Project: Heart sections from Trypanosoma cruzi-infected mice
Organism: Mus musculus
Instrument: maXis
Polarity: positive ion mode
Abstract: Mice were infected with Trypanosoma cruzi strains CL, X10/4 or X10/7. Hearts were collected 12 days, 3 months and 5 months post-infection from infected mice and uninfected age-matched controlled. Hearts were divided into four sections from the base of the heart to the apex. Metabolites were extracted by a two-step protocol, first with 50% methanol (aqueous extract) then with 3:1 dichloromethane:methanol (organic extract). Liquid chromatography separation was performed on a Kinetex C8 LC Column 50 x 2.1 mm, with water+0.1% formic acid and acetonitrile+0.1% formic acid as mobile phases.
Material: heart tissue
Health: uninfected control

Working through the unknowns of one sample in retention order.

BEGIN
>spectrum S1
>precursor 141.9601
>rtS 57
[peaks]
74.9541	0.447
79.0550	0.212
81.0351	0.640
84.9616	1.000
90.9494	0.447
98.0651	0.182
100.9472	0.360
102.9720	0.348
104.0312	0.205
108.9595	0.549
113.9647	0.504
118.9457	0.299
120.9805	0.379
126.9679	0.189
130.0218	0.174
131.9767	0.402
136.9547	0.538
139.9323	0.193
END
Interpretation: Not annotated.

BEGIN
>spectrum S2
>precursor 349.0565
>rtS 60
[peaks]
97.0312	0.054
110.0348	0.061
136.0631	0.229 [C4H10NO4+]
137.0471	1.000
138.0492	0.100
159.0322	0.041
171.9186	0.041
172.9520	0.046
179.0012	0.051
227.1998	0.050
230.8684	0.041
301.0719	0.050
END
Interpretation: [M+H]+ of C10H13N4O8P; best candidate, uncertain: Inosine-5'-monophosphate, O=c1nc[nH]c2c1ncn2C1OC(COP(=O)(O)O)C(O)C1O. Likely class: Purine nucleotides. Estimated probability 0.62.
Structure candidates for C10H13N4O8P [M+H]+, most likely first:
  Inosine-5'-monophosphate, O=c1nc[nH]c2c1ncn2C1OC(COP(=O)(O)O)C(O)C1O (0.62)
  something else (0.38)

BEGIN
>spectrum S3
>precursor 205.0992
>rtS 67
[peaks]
84.9617	0.153
85.0296	0.302 [C4H5O2+]
96.0500	0.102
97.0133	0.093
115.0560	0.200 [C9H7+]
116.0590	0.176
116.9781	0.088
118.0674	1.000 [C8H8N+]
132.0838	0.123
133.0123	0.141
142.0722	0.097
143.0763	0.292
144.0807	0.288
146.0607	0.508 [C9H8NO+]
148.0659	0.088
154.9640	0.111
170.0610	0.299 [C11H8NO+]
174.9881	0.084
END
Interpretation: Ion C11H13N2O2+, likely [M+H]+ of C11H12N2O2; structure open. A better scan would help confirm this. Estimated probability 0.77.
Structure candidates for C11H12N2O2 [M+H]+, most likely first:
  Tryptophan, NC(Cc1c[nH]c2ccccc12)C(=O)O (0.45)
  something else (0.55)

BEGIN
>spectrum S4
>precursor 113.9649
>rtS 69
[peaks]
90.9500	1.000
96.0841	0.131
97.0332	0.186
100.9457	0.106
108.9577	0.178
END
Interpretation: Probably not a sample metabolite as such: iron adduct ion, FeC2H4NO+. Estimated probability 0.96.

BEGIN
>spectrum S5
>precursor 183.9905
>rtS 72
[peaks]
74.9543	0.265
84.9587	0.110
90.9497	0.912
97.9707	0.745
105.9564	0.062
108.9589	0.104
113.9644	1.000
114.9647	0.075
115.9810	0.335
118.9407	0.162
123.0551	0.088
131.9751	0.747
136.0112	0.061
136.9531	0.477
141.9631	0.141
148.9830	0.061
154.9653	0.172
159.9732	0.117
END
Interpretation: Reads as inorganic or metal-containing ion. Estimated probability 0.80.

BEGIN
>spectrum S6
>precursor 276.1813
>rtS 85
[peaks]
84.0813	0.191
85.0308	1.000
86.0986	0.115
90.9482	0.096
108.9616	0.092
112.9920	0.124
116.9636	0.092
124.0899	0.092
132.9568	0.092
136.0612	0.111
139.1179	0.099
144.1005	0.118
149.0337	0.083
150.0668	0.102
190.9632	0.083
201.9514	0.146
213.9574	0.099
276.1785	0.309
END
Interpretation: Best ion formula, uncertain: C13H26NO5+. Much of the strong signal is not assigned to this ion.

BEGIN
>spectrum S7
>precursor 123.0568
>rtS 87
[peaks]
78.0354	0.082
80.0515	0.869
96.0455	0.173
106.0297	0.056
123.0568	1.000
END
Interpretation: Losses from the precursor: HNCO to 80.0515. Small ions: 80.0515 C5H6N+, 78.0354 C5H4N+.

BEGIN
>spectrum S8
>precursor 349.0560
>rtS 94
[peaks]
97.0289	0.233 [C5H5O2+]
103.0526	0.104 [C3H7N2O2+]
110.0330	0.131
113.0458	0.092
119.0027	0.074
119.0332	0.194
120.0817	0.176 [C8H10N+]
136.0638	0.603
137.0466	1.000
140.0382	0.074
146.0150	0.109
150.9756	0.087
175.0082	0.099
214.9508	0.084
227.1967	0.089
231.0812	0.074
233.0013	0.079
276.0771	0.119
END
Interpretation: Likely Inosine-5'-monophosphate, O=c1nc[nH]c2c1ncn2C1OC(COP(=O)(O)O)C(O)C1O or a close isomer (C10H13N4O8P, [M+H]+). Estimated probability 0.83.
Structure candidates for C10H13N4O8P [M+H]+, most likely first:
  Inosine-5'-monophosphate, O=c1nc[nH]c2c1ncn2C1OC(COP(=O)(O)O)C(O)C1O (0.48)
  Inosine 2'-phosphate, O=c1nc[nH]c2c1ncn2C1OC(CO)C(O)C1OP(=O)(O)O (0.04)
  inosine 3'-monophosphate, O=P(O)(O)OC1C(CO)OC(n2cnc3c(O)ncnc32)C1O (0.04)
  something else (0.44)

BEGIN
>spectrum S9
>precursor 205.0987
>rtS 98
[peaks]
85.0299	0.103 [C4H5O2+]
86.0358	0.086
91.0553	0.314 [C7H7+]
106.0640	0.086
115.0561	0.295 [C9H7+]
117.0716	0.282 [C9H9+]
118.0670	1.000 [C8H8N+ from *c1c[nH]c2ccccc12]
130.0683	0.323
132.0822	0.267 [C9H10N+ from *Cc1c[nH]c2ccccc12]
133.0075	0.110
142.0650	0.196
143.0732	0.366
144.0815	0.114 [C10H10N+]
145.0878	0.090
146.0623	0.340 [C9H8NO+]
147.0661	0.204
181.0444	0.099
188.0721	0.351 [C11H10NO2+]
END
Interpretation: [M+H]+ of C11H12N2O2, probably Tryptophan, NC(Cc1c[nH]c2ccccc12)C(=O)O. Estimated probability 0.82.
Structure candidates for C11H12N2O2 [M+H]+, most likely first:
  Tryptophan, NC(Cc1c[nH]c2ccccc12)C(=O)O (0.82)
  something else (0.18)

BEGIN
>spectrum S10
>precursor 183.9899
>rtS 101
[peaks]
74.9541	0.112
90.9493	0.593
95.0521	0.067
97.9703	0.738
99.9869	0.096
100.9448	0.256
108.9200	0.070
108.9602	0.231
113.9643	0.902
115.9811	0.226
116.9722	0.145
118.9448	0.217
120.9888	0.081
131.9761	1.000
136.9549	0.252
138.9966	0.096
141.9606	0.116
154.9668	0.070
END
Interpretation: Reads as inorganic or metal-containing ion. Estimated probability 0.80.

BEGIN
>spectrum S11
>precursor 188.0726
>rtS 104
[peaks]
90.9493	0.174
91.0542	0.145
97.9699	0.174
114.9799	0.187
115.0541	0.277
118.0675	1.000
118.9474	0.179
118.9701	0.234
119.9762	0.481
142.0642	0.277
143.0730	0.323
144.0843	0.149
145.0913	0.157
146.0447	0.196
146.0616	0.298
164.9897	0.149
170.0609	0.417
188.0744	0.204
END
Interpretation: Composition C11H10NO2+; not identified further. A better scan would help confirm this. Much of the strong signal is not assigned to this ion.

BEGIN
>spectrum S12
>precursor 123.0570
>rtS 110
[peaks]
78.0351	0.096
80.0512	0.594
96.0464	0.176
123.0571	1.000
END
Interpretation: Best ion formula, uncertain: C4H12O2P+. Possibly formed in the source.

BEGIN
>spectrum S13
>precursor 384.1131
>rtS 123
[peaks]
84.0473	0.096
86.9551	0.082
95.0676	0.096
106.9438	0.096
121.0530	0.096 [C5H5N4+]
136.0687	0.128
148.0641	0.269 [C6H6N5+]
152.0333	0.089
162.0780	1.000
162.1354	0.112
176.0787	0.082
188.0600	0.287
192.0527	0.121
201.1105	0.123
201.9470	0.114
213.1186	0.093
252.0736	0.513
253.0956	0.100
END
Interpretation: Likely S-N6-succinyladenosine, O=C(O)CC(Nc1ncnc2c1ncn2C1OC(CO)C(O)C1O)C(=O)O or a close isomer (C14H17N5O8, [M+H]+). Estimated probability 0.76.
Structure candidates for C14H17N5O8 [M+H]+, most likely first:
  S-N6-succinyladenosine, O=C(O)CC(Nc1ncnc2c1ncn2C1OC(CO)C(O)C1O)C(=O)O (0.47)
  something else (0.53)

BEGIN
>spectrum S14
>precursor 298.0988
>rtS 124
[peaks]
75.0281	0.145 [C3H7S+]
90.9481	0.053
97.0326	0.087
100.9914	0.051
109.0687	0.078
109.1026	0.050 [C8H13+]
119.0373	0.123 [C5H3N4+]
123.0267	0.053 [C7H7S+]
136.0644	1.000
136.9328	0.047
137.0701	0.109
141.9603	0.055 [C4NO3S+]
154.9381	0.048
177.0208	0.061
198.1125	0.061
264.9950	0.053
265.9833	0.050
276.7817	0.050
END
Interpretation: Likely 5'-methylthioadenosine, CSCC1OC(n2cnc3c(N)ncnc32)C(O)C1O or a close isomer (C11H15N5O3S, [M+H]+). Likely class: 5'-deoxyribonucleosides. Estimated probability 0.73.
Structure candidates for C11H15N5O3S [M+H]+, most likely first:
  5'-methylthioadenosine, CSCC1OC(n2cnc3c(N)ncnc32)C(O)C1O (0.28)
  CSC1C(O)C(CO)OC1n1cnc2c(N)ncnc21 (0.05)
  something else (0.67)

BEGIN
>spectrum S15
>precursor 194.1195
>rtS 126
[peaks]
79.0541	0.102 [C6H7+]
81.0326	0.080
84.0420	0.095
84.9648	0.132
90.9502	0.259
107.0511	1.000 [C7H7O+]
108.0559	0.085
108.9596	0.192
110.1327	0.080
119.9520	0.085
121.0656	0.132 [C8H9O+]
125.0190	0.124
134.8435	0.082
134.9762	0.184
135.0446	0.714 [C8H7O2+]
153.0162	0.090
176.0215	0.099
194.1189	0.256 [C11H16NO2+ precursor]
END
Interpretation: Composition C11H16NO2+; not identified further. A better scan would help confirm this. Estimated probability 0.93.

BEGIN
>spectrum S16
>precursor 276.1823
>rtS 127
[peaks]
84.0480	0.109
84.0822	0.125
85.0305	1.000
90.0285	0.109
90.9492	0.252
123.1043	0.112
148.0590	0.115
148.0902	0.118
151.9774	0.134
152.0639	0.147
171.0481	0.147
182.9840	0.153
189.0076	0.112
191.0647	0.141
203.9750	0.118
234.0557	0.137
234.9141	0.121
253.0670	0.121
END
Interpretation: Best ion formula, uncertain: C13H26NO5+. A better scan would help confirm this. Much of the strong signal is not assigned to this ion.

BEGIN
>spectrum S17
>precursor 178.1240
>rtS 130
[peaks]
81.0704	0.053 [C6H9+]
91.0557	1.000 [C7H7+]
92.0603	0.064
105.0465	0.049
106.0520	0.055
111.0452	0.050
119.0509	0.409 [C8H7O+]
121.0646	0.071
126.0937	0.049 [C7H12NO+]
131.0705	0.138
135.0662	0.044
136.0768	0.044 [C8H10NO+]
148.0410	0.055
150.0208	0.072
154.9827	0.058
162.0530	0.055
END
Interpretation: Composition C11H16NO+; not identified further. A better scan would help confirm this. Estimated probability 0.90.
Structure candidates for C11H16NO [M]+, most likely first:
  (2-formylphenyl)methyl-trimethylazanium, C[N+](C)(C)Cc1ccccc1C=O (0.31)
  (4-formylphenyl)methyl-trimethylazanium, C[N+](C)(C)Cc1ccc(C=O)cc1 (0.20)
  trimethyl-(2-oxo-1-phenylethyl)azanium, C[N+](C)(C)C(C=O)c1ccccc1 (0.04)
  trimethyl(phenacyl)azanium, C[N+](C)(C)CC(=O)c1ccccc1 (0.04)
  something else (0.41)

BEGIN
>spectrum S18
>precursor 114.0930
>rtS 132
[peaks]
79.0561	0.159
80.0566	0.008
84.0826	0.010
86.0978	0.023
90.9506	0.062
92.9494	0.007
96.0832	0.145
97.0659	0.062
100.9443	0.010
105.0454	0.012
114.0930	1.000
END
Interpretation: Losses from the precursor: H2O to 96.0832, CO to 86.0978, H2O + NH3 to 79.0561. Small ions: 86.0978 C5H12N+, 84.0826 C5H10N+.

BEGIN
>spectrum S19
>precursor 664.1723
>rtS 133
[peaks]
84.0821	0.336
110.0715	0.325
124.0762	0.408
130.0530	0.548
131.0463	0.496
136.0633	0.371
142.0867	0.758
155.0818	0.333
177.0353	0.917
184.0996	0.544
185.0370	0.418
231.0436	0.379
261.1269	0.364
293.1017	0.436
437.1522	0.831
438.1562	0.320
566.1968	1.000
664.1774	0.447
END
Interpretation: Small ions: 84.0821 C5H10N+. Commonly read as 84.0821 (lysine or pipecolate immonium), though other structures fit.

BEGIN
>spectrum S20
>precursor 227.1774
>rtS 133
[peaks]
81.0721	0.103
96.0180	0.065
105.0059	0.060
110.0638	0.064
114.0918	1.000 [C6H12NO+]
115.0970	0.228
119.0860	0.057 [C9H11+]
121.0849	0.062
124.0614	0.057
127.0369	0.099
137.0994	0.065
142.0875	0.147 [C7H12NO2+]
142.9789	0.070
161.9097	0.076
166.0479	0.076
170.0788	0.057
171.0854	0.057
177.0494	0.074
END
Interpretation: Best ion formula, uncertain: C12H23N2O2+. A better scan would help confirm this. Estimated probability 0.75.

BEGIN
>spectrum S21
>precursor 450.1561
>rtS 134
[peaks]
76.0238	1.000
83.0502	0.285 [C5H7O+]
84.0460	0.971 [C4H6NO+]
84.0826	0.353 [C5H10N+]
86.0971	0.201 [C5H12N+]
88.0228	0.121 [C3H6NS+]
95.0871	0.234 [C7H11+]
101.0061	0.117 [C4H5OS+]
111.0451	0.930 [C6H7O2+]
115.0232	0.989 [C5H7OS+]
123.0812	0.334 [C8H11O+]
130.0517	0.140 [C5H8NO3+]
141.0926	0.176 [C8H13O2+]
143.0180	0.205 [C6H7O2S+]
173.0640	0.127 [C8H13O2S+]
175.0432	0.310
179.0506	0.202
448.1847	0.156
END
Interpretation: Ion C17H28N3O9S+, likely [M+H]+ of C17H27N3O9S; structure open. Likely class: Carboxylic acids and derivatives. Estimated probability 0.89.

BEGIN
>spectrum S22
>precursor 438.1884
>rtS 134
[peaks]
79.0559	0.061 [C6H7+]
83.0600	0.049
84.0467	0.135
84.0824	0.114 [C5H10N+]
86.0981	0.625 [C5H12N+]
93.0718	0.049 [C7H9+]
98.9860	0.065 [H4O4P+]
104.1083	0.278 [C5H14NO+]
110.0719	0.145
120.0810	0.117 [C8H10N+]
125.0012	0.494 [C2H6O4P+]
127.0328	0.051
129.1037	0.045
143.0126	0.043 [C2H8O5P+]
184.0745	1.000 [C5H15NO4P+]
420.1808	0.049 [C18H31NO8P+]
438.1879	0.247
END
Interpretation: Tentatively the lipid LPC 10:3;O2 (C18H32NO9P, [M+H]+). A better scan would help confirm this. Estimated probability 0.54.

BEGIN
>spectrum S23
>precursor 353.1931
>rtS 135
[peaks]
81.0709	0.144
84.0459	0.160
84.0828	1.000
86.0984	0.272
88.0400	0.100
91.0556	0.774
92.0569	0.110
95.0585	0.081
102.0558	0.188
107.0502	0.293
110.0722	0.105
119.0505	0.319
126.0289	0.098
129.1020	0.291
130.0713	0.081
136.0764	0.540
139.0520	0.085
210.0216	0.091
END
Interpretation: Small ions: 102.0558 C4H8NO2+, 91.0556 C7H7+, 88.0400 C3H6NO2+, 86.0984 C5H12N+, 84.0828 C5H10N+, 84.0459 C4H6NO+, 81.0709 C6H9+. Commonly read as 91.0556 (benzyl or tropylium), 86.0984 (leucine or isoleucine immonium), 84.0828 (lysine or pipecolate immonium), though other structures fit.

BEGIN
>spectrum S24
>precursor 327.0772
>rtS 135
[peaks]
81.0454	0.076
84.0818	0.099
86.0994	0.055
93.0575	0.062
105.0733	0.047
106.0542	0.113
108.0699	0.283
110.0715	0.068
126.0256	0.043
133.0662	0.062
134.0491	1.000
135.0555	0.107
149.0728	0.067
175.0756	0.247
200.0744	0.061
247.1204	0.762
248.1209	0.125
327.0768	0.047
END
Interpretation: Ranked ion formulas (unconfirmed): C12H15N4O5S+, score 0.16. Small ions: 84.0818 C5H10N+, 81.0454 C4H5N2+.

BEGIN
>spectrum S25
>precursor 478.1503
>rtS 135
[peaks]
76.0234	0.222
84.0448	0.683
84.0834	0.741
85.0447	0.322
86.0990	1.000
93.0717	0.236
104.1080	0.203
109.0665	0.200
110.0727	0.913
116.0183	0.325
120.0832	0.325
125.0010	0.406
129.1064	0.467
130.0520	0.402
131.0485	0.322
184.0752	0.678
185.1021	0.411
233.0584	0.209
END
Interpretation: Small ions: 130.0520 C5H8NO3+, 120.0832 C8H10N+, 104.1080 C5H14NO+, 93.0717 C7H9+. Commonly read as 120.0832 (phenylalanine immonium), 104.1080 (choline), though other structures fit.
